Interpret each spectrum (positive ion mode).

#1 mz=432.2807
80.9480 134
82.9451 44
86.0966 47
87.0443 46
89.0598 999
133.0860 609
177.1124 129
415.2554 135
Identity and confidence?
Likely Nonaethylene glycol, OCCOCCOCCOCCOCCOCCOCCOCCOCCO (C18H38O10, [M+NH4]+). Class: Organooxygen compounds. Estimated probability 0.87. Observed at 1.3 min.
Assigned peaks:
- m/z 87.0443 C4H7O2+
- m/z 89.0598 C4H9O2+ (piece *CCOCCO)
- m/z 177.1124 C8H17O4+ (piece *CCOCCOCCOCCO)
- m/z 415.2554 C18H39O10+ (loss of NH3)
Structure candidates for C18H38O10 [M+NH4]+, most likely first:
- Nonaethylene glycol, OCCOCCOCCOCCOCCOCCOCCOCCOCCO (0.87)
- none of these (0.13)

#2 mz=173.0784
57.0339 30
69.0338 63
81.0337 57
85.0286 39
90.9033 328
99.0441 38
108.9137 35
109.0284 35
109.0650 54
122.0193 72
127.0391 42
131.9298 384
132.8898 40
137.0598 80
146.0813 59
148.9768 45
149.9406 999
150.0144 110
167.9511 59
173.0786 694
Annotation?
Best ion formula, uncertain: C6H14NaO4+. Some main peaks are unassigned, so the spectrum may be mixed. Observed at 1.3 min.

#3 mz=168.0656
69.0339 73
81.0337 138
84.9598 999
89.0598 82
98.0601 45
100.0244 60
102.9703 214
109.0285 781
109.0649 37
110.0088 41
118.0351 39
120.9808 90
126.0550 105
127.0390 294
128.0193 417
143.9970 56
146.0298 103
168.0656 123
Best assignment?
Ion formula C8H10NO3+; adduct and structure open. Some main peaks are unassigned, so the spectrum may be mixed. Observed at 1.3 min.

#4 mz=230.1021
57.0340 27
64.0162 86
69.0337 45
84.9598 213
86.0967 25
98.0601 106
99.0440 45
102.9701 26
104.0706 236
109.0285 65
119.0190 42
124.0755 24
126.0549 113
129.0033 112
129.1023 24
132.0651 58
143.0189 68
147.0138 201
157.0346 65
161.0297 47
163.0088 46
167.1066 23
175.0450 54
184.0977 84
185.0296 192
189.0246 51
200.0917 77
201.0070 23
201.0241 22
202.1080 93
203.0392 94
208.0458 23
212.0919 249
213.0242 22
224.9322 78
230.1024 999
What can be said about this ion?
Ion formula C10H16NO5+; adduct and structure open. A better scan would help confirm this. Observed at 1.3 min.

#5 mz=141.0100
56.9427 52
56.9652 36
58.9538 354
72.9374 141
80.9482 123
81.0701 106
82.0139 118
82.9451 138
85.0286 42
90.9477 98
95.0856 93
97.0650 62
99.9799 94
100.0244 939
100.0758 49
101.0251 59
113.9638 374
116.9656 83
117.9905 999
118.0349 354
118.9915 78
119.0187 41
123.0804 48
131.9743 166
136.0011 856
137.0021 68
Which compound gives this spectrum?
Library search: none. No formula scored well. Observed at 1.4 min.

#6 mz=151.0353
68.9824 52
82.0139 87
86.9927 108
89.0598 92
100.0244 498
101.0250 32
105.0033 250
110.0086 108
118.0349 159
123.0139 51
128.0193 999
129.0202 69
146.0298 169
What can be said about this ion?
Reads as magnesium adduct ion (MgC5H7N2O2+). Estimated probability 0.79. Observed at 1.4 min.

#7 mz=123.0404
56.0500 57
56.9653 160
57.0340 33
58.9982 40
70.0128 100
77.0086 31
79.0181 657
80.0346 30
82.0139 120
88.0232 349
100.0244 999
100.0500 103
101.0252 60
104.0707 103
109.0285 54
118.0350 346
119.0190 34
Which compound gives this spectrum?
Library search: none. No formula scored well. By mass alone: 100.0500 C3H6N3O+, 56.0500 C3H6N+. Observed at 1.4 min.

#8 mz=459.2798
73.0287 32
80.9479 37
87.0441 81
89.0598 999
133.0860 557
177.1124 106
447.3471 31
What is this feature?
Tentatively decaethylene glycol, OCCOCCOCCOCCOCCOCCOCCOCCOCCOCCO (C20H42O11, [M+H]+). Class: Organooxygen compounds. Estimated probability 0.67. Observed at 1.4 min.
Assigned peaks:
- m/z 87.0441 C4H7O2+
- m/z 89.0598 C4H9O2+
- m/z 177.1124 C8H17O4+
Structure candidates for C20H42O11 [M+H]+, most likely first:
- decaethylene glycol, OCCOCCOCCOCCOCCOCCOCCOCCOCCOCCO (0.67)
- none of these (0.33)

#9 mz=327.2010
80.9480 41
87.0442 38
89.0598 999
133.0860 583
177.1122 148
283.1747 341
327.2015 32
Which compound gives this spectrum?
Likely heptaethylene glycol, OCCOCCOCCOCCOCCOCCOCCO (C14H30O8, [M+H]+). Class: Organooxygen compounds. Estimated probability 0.73. Observed at 1.4 min.
Assigned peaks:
- m/z 89.0598 C4H9O2+ (piece *CCOCCO)
- m/z 177.1122 C8H17O4+ (piece *CCOCCOCCOCCO)
- m/z 283.1747 C12H27O7+ (loss of C2H4O)
- m/z 327.2015 precursor
Structure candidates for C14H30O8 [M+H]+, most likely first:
- heptaethylene glycol, OCCOCCOCCOCCOCCOCCOCCO (0.73)
- none of these (0.27)

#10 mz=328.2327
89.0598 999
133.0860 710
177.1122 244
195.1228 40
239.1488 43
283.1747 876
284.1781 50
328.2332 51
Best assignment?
Tentatively CCOCCOCCOCCOCCOCCOCCO (C14H30O7, [M+NH4]+). Class: Organooxygen compounds. Estimated probability 0.63. Observed at 1.4 min.
Assigned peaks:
- m/z 89.0598 C4H9O2+
- m/z 177.1122 C8H17O4+
- m/z 239.1488 C10H23O6+ (loss of C4H11NO)
- m/z 283.1747 C12H27O7+ (loss of C2H7N)
- m/z 328.2332 precursor
Structure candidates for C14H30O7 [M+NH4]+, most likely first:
- CCOCCOCCOCCOCCOCCOCCO (0.63)
- none of these (0.37)

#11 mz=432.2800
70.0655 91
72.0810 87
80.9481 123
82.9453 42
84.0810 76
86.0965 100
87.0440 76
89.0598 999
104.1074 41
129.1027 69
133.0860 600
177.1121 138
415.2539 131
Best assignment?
Likely Nonaethylene glycol, OCCOCCOCCOCCOCCOCCOCCOCCOCCO (C18H38O10, [M+NH4]+). Class: Organooxygen compounds. Estimated probability 0.85. Observed at 1.5 min.
Assigned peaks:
- m/z 87.0440 C4H7O2+
- m/z 89.0598 C4H9O2+ (piece *CCOCCO)
- m/z 177.1121 C8H17O4+ (piece *CCOCCOCCOCCO)
- m/z 415.2539 C18H39O10+ (loss of NH3)
Structure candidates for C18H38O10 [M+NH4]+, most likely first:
- Nonaethylene glycol, OCCOCCOCCOCCOCCOCCOCCOCCOCCO (0.85)
- none of these (0.15)

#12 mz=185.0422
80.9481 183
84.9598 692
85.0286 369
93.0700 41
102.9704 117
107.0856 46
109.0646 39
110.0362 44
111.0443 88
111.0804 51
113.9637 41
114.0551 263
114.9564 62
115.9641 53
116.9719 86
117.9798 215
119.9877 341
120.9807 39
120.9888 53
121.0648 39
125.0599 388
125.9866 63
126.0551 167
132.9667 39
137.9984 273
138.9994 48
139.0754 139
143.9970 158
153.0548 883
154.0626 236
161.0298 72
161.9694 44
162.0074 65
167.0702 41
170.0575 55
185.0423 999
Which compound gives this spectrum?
Best ion formula, uncertain: C6H10NaO5+. A better scan would help confirm this. Some main peaks are unassigned, so the spectrum may be mixed. Observed at 1.5 min.

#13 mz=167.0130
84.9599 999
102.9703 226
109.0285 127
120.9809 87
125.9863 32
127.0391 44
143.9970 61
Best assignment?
Reads as calcium adduct ion (CaC5H7N2O2+). Estimated probability 0.61. Observed at 1.5 min.

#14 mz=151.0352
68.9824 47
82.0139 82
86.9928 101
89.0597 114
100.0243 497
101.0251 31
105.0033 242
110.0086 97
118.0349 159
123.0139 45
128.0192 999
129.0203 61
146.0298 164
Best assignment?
Reads as magnesium adduct ion (MgC5H7N2O2+). Estimated probability 0.79. Observed at 1.7 min.

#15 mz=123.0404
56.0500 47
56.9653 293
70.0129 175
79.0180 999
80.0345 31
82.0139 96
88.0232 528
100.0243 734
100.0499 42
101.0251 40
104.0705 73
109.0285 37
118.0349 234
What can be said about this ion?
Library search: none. No formula scored well. Observed at 1.7 min.

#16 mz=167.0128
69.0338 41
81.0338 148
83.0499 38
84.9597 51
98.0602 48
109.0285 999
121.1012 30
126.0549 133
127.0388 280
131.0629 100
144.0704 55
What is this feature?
Reads as inorganic or metal-containing ion. A better scan would help confirm this. Estimated probability 0.78. Observed at 1.9 min.

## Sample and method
Source given for the study: environmental samples
MS platform: Q Exactive
Preparation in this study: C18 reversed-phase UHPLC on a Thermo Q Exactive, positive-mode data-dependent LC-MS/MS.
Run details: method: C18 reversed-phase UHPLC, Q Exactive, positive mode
Title: EMP 500 Metabolomics
Accession: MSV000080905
